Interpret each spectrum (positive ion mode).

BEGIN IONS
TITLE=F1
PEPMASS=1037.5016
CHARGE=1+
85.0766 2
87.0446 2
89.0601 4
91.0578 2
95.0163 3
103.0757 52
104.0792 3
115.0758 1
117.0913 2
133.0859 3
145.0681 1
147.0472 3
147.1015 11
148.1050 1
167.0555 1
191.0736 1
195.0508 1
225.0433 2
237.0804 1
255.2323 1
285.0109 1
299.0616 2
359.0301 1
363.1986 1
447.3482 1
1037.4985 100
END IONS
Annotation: Small ions: 103.0757 C5H11O2+, 89.0601 C4H9O2+. No formula scored well. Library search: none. Retention time: 9.5 min.

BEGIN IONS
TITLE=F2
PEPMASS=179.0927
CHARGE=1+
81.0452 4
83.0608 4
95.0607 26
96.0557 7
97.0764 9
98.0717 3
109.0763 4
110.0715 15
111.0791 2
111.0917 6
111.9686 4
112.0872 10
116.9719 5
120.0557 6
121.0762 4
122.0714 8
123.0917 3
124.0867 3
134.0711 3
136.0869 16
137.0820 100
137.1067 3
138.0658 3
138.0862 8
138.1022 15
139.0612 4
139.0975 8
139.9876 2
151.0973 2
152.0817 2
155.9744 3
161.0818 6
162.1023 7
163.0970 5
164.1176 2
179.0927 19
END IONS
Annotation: Likely formula C8H10N4O ([M+H]+, ion C8H11N4O+). Retention time: 9.9 min.
Fragment ions: 83.0608 C4H7N2+ loss of C4H4N2O | 95.0607 C5H7N2+ loss of C3H4N2O | 96.0557 C4H6N3+ loss of C4H5NO | 97.0764 C5H9N2+ loss of C3H2N2O | 109.0763 C6H9N2+ loss of C2H2N2O | 110.0715 C5H8N3+ loss of C3H3NO | 111.0917 C6H11N2+ loss of C2N2O | 112.0872 C5H10N3+ loss of C3HNO | 120.0557 C6H6N3+ loss of C2H5NO | 121.0762 C7H9N2+ loss of CH2N2O | 122.0714 C6H8N3+ loss of C2H3NO | 136.0869 C7H10N3+ loss of HNCO | 137.0820 C6H9N4+ loss of C2H2O | 161.0818 C8H9N4+ loss of H2O | 179.0927 precursor

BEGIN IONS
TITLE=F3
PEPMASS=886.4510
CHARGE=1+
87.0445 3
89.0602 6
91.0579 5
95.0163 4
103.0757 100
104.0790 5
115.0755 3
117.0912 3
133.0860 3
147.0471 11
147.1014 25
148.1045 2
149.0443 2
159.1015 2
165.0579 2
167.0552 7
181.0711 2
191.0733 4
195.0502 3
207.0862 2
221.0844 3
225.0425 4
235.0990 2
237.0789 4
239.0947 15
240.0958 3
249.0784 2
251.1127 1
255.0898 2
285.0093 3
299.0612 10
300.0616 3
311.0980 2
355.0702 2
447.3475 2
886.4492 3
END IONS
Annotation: Small ions: 103.0757 C5H11O2+, 89.0602 C4H9O2+. No formula scored well. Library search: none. Retention time: 9.7 min.

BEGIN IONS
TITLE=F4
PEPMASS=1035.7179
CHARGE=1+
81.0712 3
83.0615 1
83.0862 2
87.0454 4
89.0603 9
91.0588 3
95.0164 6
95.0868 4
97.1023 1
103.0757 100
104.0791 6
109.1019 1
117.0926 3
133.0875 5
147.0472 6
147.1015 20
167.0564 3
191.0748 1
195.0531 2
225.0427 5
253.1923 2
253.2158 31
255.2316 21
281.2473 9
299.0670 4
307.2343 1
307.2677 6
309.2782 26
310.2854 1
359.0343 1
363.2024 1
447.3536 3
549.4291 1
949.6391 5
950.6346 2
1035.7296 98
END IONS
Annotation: Small ions: 103.0757 C5H11O2+, 89.0603 C4H9O2+. No formula scored well. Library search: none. Retention time: 10.5 min.

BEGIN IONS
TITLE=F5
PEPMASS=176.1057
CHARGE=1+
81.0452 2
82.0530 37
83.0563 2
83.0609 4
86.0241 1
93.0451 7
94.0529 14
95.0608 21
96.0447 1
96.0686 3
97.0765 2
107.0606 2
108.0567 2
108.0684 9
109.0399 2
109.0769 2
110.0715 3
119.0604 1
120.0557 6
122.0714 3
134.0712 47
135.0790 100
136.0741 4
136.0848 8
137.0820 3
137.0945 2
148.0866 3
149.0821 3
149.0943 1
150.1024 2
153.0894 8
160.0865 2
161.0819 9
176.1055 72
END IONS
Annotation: Small ions: 134.0712 C7H8N3+, 120.0557 C6H6N3+. No formula scored well. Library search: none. Retention time: 9.9 min.

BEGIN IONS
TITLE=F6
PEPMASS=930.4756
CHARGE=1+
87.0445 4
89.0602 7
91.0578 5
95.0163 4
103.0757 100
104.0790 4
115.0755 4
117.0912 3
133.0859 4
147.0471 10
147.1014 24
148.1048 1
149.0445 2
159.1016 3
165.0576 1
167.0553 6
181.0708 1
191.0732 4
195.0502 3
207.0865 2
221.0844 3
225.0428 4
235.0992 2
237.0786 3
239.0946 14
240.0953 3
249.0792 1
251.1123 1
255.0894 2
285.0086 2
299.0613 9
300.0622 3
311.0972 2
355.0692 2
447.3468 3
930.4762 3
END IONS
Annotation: Small ions: 103.0757 C5H11O2+, 89.0602 C4H9O2+. No formula scored well. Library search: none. Retention time: 9.7 min.

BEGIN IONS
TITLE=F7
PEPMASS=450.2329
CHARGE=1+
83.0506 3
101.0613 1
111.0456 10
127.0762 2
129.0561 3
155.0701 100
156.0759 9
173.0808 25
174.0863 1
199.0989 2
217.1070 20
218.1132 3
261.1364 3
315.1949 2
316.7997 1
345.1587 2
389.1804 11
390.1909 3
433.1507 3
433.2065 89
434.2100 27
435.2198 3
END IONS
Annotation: Likely 1,4,7,14,17,20-hexaoxacyclohexacosane-8,13,21,26-tetrone, O=C1CCCCC(=O)OCCOCCOC(=O)CCCCC(=O)OCCOCCO1 (C20H32O10, [M+NH4]+). Class: Carboxylic acids and derivatives. Retention time: 10.6 min.
Possible structures for C20H32O10 [M+NH4]+ (probability): 1,4,7,14,17,20-hexaoxacyclohexacosane-8,13,21,26-tetrone, O=C1CCCCC(=O)OCCOCCOC(=O)CCCCC(=O)OCCOCCO1: 0.74 | not listed: 0.26
Fragment ions: 173.0808 C8H13O4+ | 217.1070 C10H17O5+ | 389.1804 C18H29O9+ loss of C2H7NO | 433.2065 C20H33O10+ loss of NH3

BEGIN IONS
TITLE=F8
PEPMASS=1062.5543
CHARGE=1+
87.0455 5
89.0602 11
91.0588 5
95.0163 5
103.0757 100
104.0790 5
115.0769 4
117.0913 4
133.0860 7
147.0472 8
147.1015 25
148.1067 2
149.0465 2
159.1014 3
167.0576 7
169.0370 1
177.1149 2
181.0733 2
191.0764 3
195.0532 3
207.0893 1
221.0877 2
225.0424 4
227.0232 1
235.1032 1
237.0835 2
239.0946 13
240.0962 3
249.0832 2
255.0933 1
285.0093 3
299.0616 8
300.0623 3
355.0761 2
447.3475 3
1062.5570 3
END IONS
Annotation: Small ions: 103.0757 C5H11O2+, 89.0602 C4H9O2+. No formula scored well. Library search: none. Retention time: 9.6 min.

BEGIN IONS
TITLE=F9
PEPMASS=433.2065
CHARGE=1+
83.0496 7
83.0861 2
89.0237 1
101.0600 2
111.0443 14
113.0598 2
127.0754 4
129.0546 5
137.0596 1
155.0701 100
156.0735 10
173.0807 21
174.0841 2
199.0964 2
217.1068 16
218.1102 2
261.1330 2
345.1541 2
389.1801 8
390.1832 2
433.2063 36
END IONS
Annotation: [M+H]+ of C20H32O10; best candidate, uncertain: 1,4,7,14,17,20-hexaoxacyclohexacosane-8,13,21,26-tetrone, O=C1CCCCC(=O)OCCOCCOC(=O)CCCCC(=O)OCCOCCO1. Class: Carboxylic acids and derivatives. Retention time: 9.8 min.
Possible structures for C20H32O10 [M+H]+ (probability): 1,4,7,14,17,20-hexaoxacyclohexacosane-8,13,21,26-tetrone, O=C1CCCCC(=O)OCCOCCOC(=O)CCCCC(=O)OCCOCCO1: 0.67 | not listed: 0.33
Fragment ions: 83.0496 C5H7O+ | 111.0443 C6H7O2+ | 127.0754 C7H11O2+ | 129.0546 C6H9O3+ | 173.0807 C8H13O4+ | 217.1068 C10H17O5+ | 389.1801 C18H29O9+ loss of C2H4O | 433.2063 precursor

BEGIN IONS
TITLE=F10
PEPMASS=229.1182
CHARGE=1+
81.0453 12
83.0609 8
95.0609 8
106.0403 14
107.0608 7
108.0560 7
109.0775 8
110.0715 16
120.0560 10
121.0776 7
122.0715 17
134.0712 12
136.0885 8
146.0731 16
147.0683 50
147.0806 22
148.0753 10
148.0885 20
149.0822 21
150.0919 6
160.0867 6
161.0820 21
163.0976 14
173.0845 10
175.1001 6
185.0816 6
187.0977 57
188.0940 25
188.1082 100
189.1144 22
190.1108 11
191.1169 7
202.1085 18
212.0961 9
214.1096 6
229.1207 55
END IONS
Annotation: Best ion formula, uncertain: C11H13N6+. Retention time: 10.5 min.

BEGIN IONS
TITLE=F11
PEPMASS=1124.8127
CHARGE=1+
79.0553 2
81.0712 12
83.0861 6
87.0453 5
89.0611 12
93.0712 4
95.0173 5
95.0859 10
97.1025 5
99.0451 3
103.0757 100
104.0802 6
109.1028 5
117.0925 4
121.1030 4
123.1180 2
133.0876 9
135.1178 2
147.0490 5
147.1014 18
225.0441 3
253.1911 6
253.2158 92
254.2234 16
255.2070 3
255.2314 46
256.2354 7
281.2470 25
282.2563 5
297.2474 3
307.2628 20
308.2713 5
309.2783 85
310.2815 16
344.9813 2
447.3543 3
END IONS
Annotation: Small ions: 103.0757 C5H11O2+, 95.0859 C7H11+, 83.0861 C6H11+. No formula scored well. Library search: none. Retention time: 10.4 min.

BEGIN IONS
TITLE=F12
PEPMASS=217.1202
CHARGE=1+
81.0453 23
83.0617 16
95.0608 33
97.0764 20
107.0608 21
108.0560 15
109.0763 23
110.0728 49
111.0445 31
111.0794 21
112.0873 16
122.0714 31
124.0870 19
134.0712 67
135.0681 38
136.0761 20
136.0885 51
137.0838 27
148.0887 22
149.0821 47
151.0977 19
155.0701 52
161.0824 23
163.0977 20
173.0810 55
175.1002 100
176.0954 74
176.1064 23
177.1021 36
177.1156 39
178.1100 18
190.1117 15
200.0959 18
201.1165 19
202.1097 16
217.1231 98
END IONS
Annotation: Small ions: 134.0712 C7H8N3+, 124.0870 C6H10N3+, 122.0714 C6H8N3+, 112.0873 C5H10N3+, 111.0445 C6H7O2+, 109.0763 C6H9N2+, 108.0560 C5H6N3+, 97.0764 C5H9N2+, 95.0608 C5H7N2+, 81.0453 C4H5N2+. No formula scored well. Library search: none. Retention time: 10.5 min.

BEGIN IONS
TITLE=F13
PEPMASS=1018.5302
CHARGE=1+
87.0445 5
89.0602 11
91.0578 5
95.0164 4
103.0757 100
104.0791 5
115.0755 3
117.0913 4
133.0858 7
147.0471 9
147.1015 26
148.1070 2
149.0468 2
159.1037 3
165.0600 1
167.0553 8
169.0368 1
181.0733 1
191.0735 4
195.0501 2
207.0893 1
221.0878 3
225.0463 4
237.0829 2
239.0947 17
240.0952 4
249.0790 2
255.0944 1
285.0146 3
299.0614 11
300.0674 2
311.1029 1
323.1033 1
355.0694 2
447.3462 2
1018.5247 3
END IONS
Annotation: Small ions: 103.0757 C5H11O2+, 89.0602 C4H9O2+, 87.0445 C4H7O2+. No formula scored well. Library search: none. Retention time: 9.7 min.

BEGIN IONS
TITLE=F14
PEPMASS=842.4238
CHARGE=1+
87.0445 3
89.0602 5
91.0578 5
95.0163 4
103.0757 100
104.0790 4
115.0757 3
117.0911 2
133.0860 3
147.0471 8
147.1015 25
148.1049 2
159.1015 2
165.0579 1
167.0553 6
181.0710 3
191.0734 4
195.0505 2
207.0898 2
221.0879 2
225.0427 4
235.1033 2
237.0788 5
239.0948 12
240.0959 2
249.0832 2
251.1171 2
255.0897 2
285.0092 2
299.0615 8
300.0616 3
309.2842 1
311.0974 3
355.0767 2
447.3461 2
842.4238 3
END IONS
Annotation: Small ions: 103.0757 C5H11O2+, 89.0602 C4H9O2+. No formula scored well. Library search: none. Retention time: 9.8 min.

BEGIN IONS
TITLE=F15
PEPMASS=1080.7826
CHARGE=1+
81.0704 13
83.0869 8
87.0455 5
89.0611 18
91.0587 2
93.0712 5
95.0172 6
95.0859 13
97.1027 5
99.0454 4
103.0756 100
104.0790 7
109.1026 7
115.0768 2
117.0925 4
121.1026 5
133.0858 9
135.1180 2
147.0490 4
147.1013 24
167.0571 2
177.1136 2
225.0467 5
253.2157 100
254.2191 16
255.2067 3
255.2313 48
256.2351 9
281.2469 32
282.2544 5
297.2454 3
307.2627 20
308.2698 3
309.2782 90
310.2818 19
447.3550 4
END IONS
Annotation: Small ions: 103.0756 C5H11O2+, 95.0859 C7H11+, 81.0704 C6H9+. No formula scored well. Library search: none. Retention time: 10.5 min.

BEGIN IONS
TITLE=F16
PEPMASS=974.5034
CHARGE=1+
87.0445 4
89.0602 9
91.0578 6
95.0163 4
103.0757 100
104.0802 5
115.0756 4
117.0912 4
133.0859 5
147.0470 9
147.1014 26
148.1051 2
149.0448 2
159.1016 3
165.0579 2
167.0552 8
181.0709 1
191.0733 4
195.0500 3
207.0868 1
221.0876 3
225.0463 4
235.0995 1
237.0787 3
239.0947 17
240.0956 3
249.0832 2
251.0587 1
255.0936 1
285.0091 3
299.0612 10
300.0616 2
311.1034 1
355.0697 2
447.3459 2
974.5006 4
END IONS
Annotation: Small ions: 103.0757 C5H11O2+, 89.0602 C4H9O2+. No formula scored well. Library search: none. Retention time: 9.7 min.

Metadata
Organism: Homo sapiens
Instrument: Q Exactive
Study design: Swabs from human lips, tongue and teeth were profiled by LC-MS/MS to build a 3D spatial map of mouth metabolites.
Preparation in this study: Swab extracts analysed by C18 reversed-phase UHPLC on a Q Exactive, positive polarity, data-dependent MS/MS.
Method: C18 RP-UHPLC, Q Exactive, positive mode
Material: mouth swab
Project: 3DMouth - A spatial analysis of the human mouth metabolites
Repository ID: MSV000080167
